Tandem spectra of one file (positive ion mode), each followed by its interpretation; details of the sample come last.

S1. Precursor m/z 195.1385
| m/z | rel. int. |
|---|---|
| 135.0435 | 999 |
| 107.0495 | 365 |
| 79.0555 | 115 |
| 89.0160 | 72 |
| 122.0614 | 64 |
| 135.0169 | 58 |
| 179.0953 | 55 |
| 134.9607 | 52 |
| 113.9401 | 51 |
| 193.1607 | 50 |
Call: Ion formula probably C12H19O2+. The call may need more than this one scan. Some main peaks are unassigned, so the spectrum may be mixed. RT 5.2 min.

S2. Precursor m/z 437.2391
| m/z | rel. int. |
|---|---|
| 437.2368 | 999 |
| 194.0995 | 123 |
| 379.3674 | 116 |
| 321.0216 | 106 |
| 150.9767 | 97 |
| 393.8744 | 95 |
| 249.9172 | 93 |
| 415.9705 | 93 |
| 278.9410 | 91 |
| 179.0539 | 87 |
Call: Ion formula probably C19H34N4NaO6+. This ion alone may not settle the call. RT 2.5 min.

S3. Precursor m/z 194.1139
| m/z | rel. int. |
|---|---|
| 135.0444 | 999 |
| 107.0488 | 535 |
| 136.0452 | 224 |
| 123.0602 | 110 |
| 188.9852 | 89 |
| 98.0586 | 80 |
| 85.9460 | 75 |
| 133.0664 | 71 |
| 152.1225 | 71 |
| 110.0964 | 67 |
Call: Low-mass fragments fit 110.0964 C7H12N+. No confident formula. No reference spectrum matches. RT 4.8 min.

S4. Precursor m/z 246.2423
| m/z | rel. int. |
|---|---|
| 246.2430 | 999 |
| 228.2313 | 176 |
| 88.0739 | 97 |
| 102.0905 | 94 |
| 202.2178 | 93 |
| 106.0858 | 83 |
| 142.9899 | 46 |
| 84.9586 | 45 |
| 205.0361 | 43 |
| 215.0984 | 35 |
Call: C14H32NO2+; most likely C14H31NO2 as [M+H]+. No structure assigned. RT 3.6 min.

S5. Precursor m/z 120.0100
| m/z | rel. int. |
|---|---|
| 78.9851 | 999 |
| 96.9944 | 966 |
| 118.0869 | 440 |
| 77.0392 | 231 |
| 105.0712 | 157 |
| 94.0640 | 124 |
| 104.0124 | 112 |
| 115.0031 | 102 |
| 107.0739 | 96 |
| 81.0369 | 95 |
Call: No confident formula. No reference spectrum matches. RT 2.2 min.

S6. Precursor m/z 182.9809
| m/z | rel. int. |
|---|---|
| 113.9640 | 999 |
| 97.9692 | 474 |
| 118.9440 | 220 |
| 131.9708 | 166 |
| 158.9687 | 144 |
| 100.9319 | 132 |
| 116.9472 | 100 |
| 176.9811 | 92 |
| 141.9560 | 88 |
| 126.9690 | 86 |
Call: Reads as inorganic or metal-containing ion. RT 1.2 min.

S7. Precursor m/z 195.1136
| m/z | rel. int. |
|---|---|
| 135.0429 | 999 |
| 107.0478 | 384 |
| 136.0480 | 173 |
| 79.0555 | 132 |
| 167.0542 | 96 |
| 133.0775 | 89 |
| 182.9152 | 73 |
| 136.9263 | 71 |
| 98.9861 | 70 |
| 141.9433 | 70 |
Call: Composition C10H15N2O2+; not identified further. A better scan would help confirm this. RT 3.7 min.

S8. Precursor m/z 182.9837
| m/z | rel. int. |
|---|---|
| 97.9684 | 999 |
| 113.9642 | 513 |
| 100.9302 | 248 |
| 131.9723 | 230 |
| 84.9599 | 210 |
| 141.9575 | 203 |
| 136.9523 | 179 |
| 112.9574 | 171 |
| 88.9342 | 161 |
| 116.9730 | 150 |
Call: Reads as inorganic or metal-containing ion. RT 1.0 min.

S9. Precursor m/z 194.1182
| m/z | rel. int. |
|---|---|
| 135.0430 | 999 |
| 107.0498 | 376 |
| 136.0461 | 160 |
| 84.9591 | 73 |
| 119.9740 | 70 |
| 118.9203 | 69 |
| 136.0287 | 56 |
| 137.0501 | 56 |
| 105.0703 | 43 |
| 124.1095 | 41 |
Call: Composition C11H16NO2+; not identified further. A better scan would help confirm this. RT 3.6 min.

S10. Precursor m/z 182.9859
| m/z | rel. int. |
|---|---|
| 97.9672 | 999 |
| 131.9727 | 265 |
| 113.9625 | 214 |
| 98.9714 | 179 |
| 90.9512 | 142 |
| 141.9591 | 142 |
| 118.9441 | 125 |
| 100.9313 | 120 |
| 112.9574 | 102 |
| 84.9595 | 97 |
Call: Reads as inorganic or metal-containing ion. RT 1.1 min.

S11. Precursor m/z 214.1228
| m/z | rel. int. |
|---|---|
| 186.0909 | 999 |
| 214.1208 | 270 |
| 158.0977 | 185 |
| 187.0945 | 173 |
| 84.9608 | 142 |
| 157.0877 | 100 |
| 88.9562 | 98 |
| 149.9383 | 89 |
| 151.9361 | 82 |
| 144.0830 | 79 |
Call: C14H16NO+; most likely C14H15NO as [M+H]+. No structure assigned. RT 2.9 min.
Fragment ions: m/z 157.0877 C11H11N+•; m/z 186.0909 C12H12NO+ (C2H4 lost); m/z 214.1208 C14H16NO+ (precursor)

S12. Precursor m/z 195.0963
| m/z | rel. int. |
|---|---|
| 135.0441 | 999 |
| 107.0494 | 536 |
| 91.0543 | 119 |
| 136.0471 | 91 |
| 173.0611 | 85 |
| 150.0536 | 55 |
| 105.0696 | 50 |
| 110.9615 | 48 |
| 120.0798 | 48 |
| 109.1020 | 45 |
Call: Low-mass fragments fit 105.0696 C8H9+, 91.0543 C7H7+. No confident formula. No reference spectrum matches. RT 3.1 min.

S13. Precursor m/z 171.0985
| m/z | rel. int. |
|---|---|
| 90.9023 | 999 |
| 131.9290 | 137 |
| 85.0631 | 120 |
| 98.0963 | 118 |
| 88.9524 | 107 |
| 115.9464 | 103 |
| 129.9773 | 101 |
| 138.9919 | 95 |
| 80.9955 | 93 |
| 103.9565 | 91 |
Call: Low-mass fragments fit 98.0963 C6H12N+. No confident formula. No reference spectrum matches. RT 2.5 min.

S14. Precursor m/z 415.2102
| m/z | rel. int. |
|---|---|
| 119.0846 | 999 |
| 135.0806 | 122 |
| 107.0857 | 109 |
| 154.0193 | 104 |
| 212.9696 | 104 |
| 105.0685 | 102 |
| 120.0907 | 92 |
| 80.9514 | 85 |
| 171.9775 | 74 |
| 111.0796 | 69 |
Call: Tentatively CC(=O)OC1(C)C(OC(=O)C2(C)OC2C)CCC2(C)CC(=O)C(=C(C)C)CC21 (C22H32O6, [M+Na]+). Likely class: Prenol lipids. RT 5.5 min.
Fragment ions: m/z 107.0857 C8H11+; m/z 111.0796 C7H11O+; m/z 119.0846 C9H11+; m/z 135.0806 C9H11O+
Chance of each structure for C22H32O6 [M+Na]+: CC(=O)OC1(C)C(OC(=O)C2(C)OC2C)CCC2(C)CC(=O)C(=C(C)C)CC21 63%; other 37%

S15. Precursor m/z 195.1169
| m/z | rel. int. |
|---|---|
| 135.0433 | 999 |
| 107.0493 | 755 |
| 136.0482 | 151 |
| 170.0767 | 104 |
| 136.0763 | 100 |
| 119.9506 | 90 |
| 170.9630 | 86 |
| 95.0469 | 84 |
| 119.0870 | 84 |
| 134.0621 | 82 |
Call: No confident formula. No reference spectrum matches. RT 3.7 min.

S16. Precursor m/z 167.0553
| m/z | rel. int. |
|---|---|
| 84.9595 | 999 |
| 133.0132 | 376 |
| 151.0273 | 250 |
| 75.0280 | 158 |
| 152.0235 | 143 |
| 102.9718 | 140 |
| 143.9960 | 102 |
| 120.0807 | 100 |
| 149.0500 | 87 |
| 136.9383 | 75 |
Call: Ion formula probably C5H11O6+. A better scan would help confirm this. Some main peaks are unassigned, so the spectrum may be mixed. RT 2.9 min.

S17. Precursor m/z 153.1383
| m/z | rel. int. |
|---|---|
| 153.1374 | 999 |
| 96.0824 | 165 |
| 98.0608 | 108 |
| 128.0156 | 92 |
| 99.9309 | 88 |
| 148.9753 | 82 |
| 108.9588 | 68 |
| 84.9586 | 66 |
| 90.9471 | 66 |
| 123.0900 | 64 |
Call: Ion formula probably C9H17N2+. RT 2.3 min.

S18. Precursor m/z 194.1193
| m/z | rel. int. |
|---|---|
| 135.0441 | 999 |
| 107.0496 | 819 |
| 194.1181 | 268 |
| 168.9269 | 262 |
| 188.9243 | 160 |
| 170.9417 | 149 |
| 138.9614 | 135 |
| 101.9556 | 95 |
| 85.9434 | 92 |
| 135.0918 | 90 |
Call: Low-mass fragments fit 107.0496 C7H7O+. No confident formula. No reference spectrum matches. RT 2.2 min.

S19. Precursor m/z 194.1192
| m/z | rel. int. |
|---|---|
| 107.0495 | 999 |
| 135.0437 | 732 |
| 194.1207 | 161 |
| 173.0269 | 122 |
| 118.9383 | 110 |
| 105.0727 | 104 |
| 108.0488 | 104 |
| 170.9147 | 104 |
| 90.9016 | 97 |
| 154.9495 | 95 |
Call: Low-mass fragments fit 107.0495 C7H7O+. No confident formula. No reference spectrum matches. RT 1.5 min.

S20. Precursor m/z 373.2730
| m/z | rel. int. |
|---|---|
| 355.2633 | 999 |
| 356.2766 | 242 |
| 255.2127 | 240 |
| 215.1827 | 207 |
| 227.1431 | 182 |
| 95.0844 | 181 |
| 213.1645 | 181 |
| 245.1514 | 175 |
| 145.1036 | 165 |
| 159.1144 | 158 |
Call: Composition C24H37O3+; not identified further. RT 4.9 min.

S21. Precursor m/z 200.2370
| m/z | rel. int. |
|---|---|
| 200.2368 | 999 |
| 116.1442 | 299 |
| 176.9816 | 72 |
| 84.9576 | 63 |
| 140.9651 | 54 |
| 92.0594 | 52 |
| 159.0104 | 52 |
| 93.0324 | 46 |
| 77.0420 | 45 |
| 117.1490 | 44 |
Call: Ion formula probably C13H30N+. RT 3.8 min.

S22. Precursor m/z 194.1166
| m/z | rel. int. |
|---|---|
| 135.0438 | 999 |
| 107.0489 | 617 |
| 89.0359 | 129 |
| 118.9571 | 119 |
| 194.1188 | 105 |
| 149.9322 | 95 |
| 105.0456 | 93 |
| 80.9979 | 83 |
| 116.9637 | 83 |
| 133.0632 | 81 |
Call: Ion formula probably C11H16NO2+. RT 1.7 min.
Fragment ions: m/z 80.9979 C4HO2+ (C7H15N lost); m/z 107.0489 C7H7O+ (C4H9NO lost); m/z 135.0438 C8H7O2+ (C3H9N lost); m/z 194.1188 C11H16NO2+ (precursor)

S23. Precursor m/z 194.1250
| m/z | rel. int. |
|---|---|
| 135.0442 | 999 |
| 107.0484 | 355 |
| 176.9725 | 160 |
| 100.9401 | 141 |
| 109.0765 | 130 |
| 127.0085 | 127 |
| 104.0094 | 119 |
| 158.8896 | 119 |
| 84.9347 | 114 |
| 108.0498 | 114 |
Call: No confident formula. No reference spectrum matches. RT 1.5 min.

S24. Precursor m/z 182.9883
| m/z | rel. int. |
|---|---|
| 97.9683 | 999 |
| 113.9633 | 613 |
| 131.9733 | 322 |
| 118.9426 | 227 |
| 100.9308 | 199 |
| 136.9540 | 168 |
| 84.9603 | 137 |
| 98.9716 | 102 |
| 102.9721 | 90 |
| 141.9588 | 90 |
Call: Reads as inorganic or metal-containing ion. RT 1.3 min.

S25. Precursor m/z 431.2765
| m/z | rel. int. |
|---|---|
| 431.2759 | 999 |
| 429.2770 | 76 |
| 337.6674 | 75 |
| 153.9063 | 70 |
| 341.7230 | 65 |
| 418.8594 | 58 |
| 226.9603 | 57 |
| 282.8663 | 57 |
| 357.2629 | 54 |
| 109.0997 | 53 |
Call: Composition C24H40NaO5+; not identified further. A better scan would help confirm this. RT 4.9 min.

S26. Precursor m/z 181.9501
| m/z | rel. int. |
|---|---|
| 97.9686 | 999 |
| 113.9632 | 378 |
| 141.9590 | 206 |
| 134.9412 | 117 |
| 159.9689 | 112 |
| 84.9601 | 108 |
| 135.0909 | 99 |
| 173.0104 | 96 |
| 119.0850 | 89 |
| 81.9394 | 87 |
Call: Reads as inorganic or metal-containing ion. RT 1.2 min.

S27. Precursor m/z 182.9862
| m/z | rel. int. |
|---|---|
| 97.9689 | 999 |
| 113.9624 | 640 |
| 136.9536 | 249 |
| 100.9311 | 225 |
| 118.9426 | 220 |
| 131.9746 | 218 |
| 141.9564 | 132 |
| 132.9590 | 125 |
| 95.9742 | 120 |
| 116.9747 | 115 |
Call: Reads as inorganic or metal-containing ion. RT 2.0 min.

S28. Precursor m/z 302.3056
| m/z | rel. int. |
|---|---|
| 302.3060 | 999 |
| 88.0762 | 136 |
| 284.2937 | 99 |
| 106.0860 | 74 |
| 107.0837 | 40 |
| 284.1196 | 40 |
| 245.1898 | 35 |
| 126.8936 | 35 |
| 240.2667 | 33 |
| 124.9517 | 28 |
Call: Composition C18H40NO2+; not identified further. RT 5.1 min.

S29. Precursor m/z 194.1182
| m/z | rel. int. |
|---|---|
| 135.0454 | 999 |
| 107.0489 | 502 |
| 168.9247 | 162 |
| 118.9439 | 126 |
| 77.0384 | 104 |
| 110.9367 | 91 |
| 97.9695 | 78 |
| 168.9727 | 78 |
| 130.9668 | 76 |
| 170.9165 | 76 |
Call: Composition C11H16NO2+; not identified further. RT 0.9 min.

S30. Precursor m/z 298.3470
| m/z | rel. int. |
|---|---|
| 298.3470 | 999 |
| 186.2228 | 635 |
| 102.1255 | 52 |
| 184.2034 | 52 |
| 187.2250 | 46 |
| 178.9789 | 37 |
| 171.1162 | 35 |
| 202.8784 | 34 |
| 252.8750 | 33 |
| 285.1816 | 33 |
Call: Composition C20H44N+; not identified further. A better scan would help confirm this. RT 5.8 min.

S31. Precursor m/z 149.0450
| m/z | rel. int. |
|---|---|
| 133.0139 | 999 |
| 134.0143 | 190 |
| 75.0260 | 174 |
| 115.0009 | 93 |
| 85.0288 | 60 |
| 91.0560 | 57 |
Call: C6H13S2+; most likely C6H12S2 as [M+H]+. No structure assigned. A better scan would help confirm this. RT 2.9 min.
Fragment ions: m/z 75.0260 C3H7S+ (C3H6S lost); m/z 133.0139 C5H9S2+ (CH4 lost)
Chance of each structure for C6H12S2 [M+H]+: Allyl propyl disulfide, C=CCSSCCC 23%; 1-Propenyl propyl disulfide, CC=CSSCCC 4%; other 73%

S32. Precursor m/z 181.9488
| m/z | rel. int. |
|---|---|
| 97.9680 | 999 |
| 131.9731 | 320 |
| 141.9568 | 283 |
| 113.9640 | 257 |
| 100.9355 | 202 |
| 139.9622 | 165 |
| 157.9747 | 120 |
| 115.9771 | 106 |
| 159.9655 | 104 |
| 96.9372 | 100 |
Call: Reads as inorganic or metal-containing ion. RT 1.7 min.

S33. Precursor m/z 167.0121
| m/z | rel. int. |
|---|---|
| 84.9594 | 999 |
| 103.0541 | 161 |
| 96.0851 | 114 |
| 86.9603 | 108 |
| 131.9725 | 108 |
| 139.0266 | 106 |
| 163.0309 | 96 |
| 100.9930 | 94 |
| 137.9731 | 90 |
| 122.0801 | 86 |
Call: Reads as inorganic or metal-containing ion. A better scan would help confirm this. RT 2.6 min.

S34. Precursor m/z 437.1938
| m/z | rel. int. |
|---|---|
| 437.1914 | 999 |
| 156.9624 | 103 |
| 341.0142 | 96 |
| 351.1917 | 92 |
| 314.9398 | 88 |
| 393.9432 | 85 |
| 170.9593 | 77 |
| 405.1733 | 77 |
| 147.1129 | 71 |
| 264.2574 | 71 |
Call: Ion formula probably C24H30NaO6+. A better scan would help confirm this. RT 5.5 min.

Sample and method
Instrument: maXis
Run type: blank
Method: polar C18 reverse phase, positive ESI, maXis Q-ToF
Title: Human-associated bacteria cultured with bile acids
